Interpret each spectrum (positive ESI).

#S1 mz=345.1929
    143.0608 [657] C9H7N2+
    144.0686 [584]
    145.0767 [222]
    160.0873 [2854] C9H10N3+
    161.0905 [236]
    186.0669 [2912] C10H8N3O+
    187.0701 [325]
    226.1345 [9999] C14H16N3+
    227.1382 [1417]
    254.1292 [326]
    286.1557 [2198] C16H20N3O2+ loss of C2H5NO
    287.1593 [408]
-> Tentative composition C18H25N4O3+. RT = 466 s

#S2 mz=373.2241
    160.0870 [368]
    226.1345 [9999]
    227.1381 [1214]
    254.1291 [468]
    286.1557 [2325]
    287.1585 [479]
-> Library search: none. Candidate ion formulas, none certain: C20H29N4O3+, score 0.08. RT = 501 s

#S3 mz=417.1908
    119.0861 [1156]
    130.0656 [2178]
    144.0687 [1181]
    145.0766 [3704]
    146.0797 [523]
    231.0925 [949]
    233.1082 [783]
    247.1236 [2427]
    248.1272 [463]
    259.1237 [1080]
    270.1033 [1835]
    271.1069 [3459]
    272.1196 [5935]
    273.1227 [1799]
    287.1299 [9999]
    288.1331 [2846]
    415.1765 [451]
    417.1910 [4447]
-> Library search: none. No confident formula. Low-mass fragments fit 145.0766 C9H9N2+, 130.0656 C9H8N+, 119.0861 C9H11+. Possible markers: 130.0656 (indole methylene). RT = 676 s

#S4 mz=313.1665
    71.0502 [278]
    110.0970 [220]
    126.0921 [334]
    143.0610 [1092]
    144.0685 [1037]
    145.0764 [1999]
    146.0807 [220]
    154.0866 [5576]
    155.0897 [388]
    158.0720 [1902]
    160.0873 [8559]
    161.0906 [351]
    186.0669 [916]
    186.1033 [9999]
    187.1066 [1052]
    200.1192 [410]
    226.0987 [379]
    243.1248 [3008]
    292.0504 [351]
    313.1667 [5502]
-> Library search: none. Candidate ion formulas, none certain: C17H21N4O2+, score 0.41. Low-mass fragments fit 160.0873 C9H10N3+, 158.0720 C9H8N3+, 154.0866 C8H12NO2+, 145.0764 C9H9N2+, 143.0610 C9H7N2+. RT = 488 s

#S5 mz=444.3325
    57.0710 [5200] C4H9+
    58.0743 [233]
    59.0614 [411]
    87.0450 [321]
    89.0606 [9999]
    107.0708 [248]
    121.0653 [7724] C8H9O+
    122.0686 [358]
    133.0864 [6318]
    147.0809 [940] C10H11O+
    152.0929 [222]
    165.0914 [6738] C10H13O2+
    166.0949 [321]
    177.1125 [921]
    209.1179 [2428] C12H17O3+
    227.1279 [381]
    232.7932 [231]
    233.1905 [2317] C16H25O+
    234.1937 [305]
    263.8957 [206]
    271.1550 [265]
    277.2165 [3381]
    297.1139 [789]
    298.1185 [258]
    299.0931 [420]
    300.0979 [260]
    315.1810 [4260] C16H27O6+
    316.1844 [329]
-> Likely CC(C)(C)CC(C)(C)c1ccc(OCCOCCOCCOCCOCCO)cc1 (C24H42O6, [M+NH4]+). Likely class: Benzene and substituted derivatives. RT = 663 s.
Structure candidates for C24H42O6 [M+NH4]+, most likely first: CC(C)(C)CC(C)(C)c1ccc(OCCOCCOCCOCCOCCO)cc1 (75%) | not listed (25%)

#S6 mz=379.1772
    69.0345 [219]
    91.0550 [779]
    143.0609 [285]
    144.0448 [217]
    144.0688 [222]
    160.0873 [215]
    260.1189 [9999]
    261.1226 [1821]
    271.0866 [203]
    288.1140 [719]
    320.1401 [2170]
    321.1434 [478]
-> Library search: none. No confident formula. Low-mass fragments fit 91.0550 C7H7+. RT = 472 s

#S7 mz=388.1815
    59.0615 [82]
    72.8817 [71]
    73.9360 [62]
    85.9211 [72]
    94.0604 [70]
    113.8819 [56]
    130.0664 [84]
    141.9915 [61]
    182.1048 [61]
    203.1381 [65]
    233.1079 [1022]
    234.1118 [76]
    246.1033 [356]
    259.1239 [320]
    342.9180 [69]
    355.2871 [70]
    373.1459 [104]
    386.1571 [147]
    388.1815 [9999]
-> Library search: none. No confident formula. RT = 707 s

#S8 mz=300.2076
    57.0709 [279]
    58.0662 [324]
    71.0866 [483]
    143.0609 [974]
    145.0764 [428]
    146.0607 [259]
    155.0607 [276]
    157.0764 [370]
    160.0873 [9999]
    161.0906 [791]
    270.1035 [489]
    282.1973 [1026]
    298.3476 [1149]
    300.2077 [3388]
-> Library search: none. Candidate ion formulas, none certain: C18H26N3O+, score 0.87. Top candidate: [M+H]+ of C18H25N3O. Assuming C18H26N3O+: peaks explained: 282.1973 C18H24N3+, 160.0873 C9H10N3+, 145.0764 C9H9N2+, 143.0609 C9H7N2+, 71.0866 C5H11+. Losses from the precursor: H2O to 282.1973. RT = 602 s

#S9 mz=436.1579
    144.0688 [3610]
    201.0469 [1642] C12H10OP+
    214.0427 [745] C12H9NOP+
    219.0577 [9999]
    219.0926 [649]
    220.0611 [1274]
    280.0634 [208]
    291.1058 [227]
    292.0893 [6132] C18H15NOP+
    293.0956 [1726]
    343.1010 [294]
    358.1100 [290]
    418.1476 [5624]
    419.1273 [243]
    419.1363 [283]
    419.1532 [1576]
    436.1582 [8969] C27H23N3OP+ (precursor)
-> Ion C27H23N3OP+, likely [M+H]+ of C27H22N3OP; structure open. RT = 591 s.
Structure candidates for C27H22N3OP [M+H]+, most likely first: O=P(c1ccccc1)(c1ccccc1)c1ccccc1NNc1ccc2ccccc2n1 (in silico) (9%) | O=P(c1ccccc1)(c1ccccc1)N(Nc1ccc2ccccc2n1)c1ccccc1 (in silico) (3%) | not listed (88%)

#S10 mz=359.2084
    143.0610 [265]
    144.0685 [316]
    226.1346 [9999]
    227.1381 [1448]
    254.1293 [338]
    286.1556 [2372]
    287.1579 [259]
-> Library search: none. Candidate ion formulas, none certain: C19H27N4O3+, score 0.09. RT = 482 s

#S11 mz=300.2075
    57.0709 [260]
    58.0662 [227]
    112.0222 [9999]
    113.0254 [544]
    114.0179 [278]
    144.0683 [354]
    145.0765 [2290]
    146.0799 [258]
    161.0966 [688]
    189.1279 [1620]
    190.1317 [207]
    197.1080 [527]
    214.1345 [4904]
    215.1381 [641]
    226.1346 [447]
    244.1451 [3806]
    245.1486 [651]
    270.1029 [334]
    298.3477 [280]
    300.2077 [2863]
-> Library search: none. No confident formula. Losses from the precursor: C4H8 to 244.1451. Low-mass fragments fit 145.0765 C9H9N2+. RT = 651 s

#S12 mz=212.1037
    58.0662 [1428] C3H8N+
    83.0612 [471] C4H7N2+
    84.0817 [878] C5H10N+
    88.0765 [267]
    110.0719 [9999] C5H8N3+ histidine immonium
    111.0083 [851] C5H3O3+
    111.0753 [344]
    121.0401 [270]
    123.1174 [1271]
    139.0029 [3703]
    140.1073 [1841] C8H14NO+ loss of CN2O2
    143.0820 [328]
    152.0823 [7836] C7H10N3O+ loss of C2H4O2
    153.0662 [929] C7H9N2O2+ loss of C2H5NO
    153.0854 [601]
    157.0136 [1361]
    166.0981 [290]
    170.0928 [6860] C7H12N3O2+ loss of C2H2O
    171.0962 [422]
    180.0773 [1471] C8H10N3O2+ loss of CH4O
    194.0932 [595] C9H12N3O2+ loss of H2O
    196.1702 [722]
    212.1037 [3628] C9H14N3O3+ (precursor)
-> Likely methyl (2S)-2-acetamido-3-(1H-imidazol-5-yl)propanoate, COC(=O)C(Cc1cnc[nH]1)NC(C)=O (C9H13N3O3, [M+H]+). Likely class: Carboxylic acids and derivatives. RT = 88 s.
Structure candidates for C9H13N3O3 [M+H]+, most likely first: methyl (2S)-2-acetamido-3-(1H-imidazol-5-yl)propanoate, COC(=O)C(Cc1cnc[nH]1)NC(C)=O (74%) | not listed (26%)

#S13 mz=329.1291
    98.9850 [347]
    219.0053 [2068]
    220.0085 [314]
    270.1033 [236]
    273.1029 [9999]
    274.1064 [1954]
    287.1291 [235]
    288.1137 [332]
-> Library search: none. Candidate ion formulas, none certain: C21H17N2O2+, score 0.10. RT = 564 s

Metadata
Species: Homo sapiens
Mass spectrometer: Q Exactive
Study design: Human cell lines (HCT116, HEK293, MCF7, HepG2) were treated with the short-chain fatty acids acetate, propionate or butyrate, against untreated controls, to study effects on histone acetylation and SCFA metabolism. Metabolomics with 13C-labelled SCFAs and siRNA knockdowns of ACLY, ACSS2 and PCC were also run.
Sample: time: 0.16 h; treatment: Propionate; material: cultured cells
Project: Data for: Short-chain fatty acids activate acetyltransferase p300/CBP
